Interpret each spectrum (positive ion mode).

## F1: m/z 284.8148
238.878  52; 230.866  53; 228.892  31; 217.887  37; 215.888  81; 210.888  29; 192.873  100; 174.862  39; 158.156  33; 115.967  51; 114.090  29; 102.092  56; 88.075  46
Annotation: Reads as inorganic or metal-containing ion. Estimated probability 0.65. Retention time: 8.5 min.

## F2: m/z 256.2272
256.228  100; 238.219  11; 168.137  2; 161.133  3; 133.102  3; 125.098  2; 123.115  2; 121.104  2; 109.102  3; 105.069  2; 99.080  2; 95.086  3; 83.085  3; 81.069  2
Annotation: Best ion formula, uncertain: C15H30NO2+. Retention time: 3.7 min.

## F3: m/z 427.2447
427.246  100 [C24H36NaO5+ (precursor)]; 371.262  27; 354.256  8; 353.250  18 [C24H33O2+ (H3NaO3 lost)]; 335.239  8 [C24H31O+ (H5NaO4 lost)]; 325.251  8 [C21H34NaO+ (C3H2O4 lost)]; 245.187  7 [C15H26NaO+ (C9H10O4 lost)]; 231.184  7; 227.181  14 [C17H23+]; 225.163  9; 213.166  13 [C16H21+]; 173.133  9 [C13H17+]; 171.115  6; 147.117  6 [C11H15+]
Annotation: Likely formula C24H36O5 ([M+Na]+, ion C24H36NaO5+). Likely class: Steroids and steroid derivatives. Another ion of the same compound would help confirm this. Estimated probability 0.87. Retention time: 4.5 min.

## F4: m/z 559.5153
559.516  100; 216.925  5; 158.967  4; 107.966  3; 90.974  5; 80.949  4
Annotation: Ion formula C34H68N2NaO2+; adduct and structure open. Another ion of the same compound would help confirm this. Retention time: 12.0 min.

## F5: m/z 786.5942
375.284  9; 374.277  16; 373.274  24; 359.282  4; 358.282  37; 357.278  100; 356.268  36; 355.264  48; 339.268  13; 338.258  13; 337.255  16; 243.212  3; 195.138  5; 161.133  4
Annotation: Ion formula C48H81O8+; adduct and structure open. What was isolated is the M+1 isotope of that ion. Estimated probability 0.95. Retention time: 6.1 min.

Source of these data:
Species: Acinonyx jubatus
Instrument: maXis
Treatment: diet transition phase 1
Extract: 50% methanol
Method: C18 UHPLC, maXis Q-TOF, positive mode
Material: feces
Data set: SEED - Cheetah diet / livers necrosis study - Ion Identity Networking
